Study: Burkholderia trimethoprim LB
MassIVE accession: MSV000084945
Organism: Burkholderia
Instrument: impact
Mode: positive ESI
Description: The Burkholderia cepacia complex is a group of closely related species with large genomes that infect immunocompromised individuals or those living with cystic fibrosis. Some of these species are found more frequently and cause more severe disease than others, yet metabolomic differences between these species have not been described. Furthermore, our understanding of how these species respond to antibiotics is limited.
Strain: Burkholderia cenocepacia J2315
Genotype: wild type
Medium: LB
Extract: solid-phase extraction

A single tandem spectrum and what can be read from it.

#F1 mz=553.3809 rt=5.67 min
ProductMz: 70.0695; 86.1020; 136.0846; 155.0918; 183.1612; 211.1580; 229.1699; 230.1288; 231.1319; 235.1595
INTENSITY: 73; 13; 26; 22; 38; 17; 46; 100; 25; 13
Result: Tentative composition C28H50N5O6+. What was isolated is the M+1 isotope of that ion.
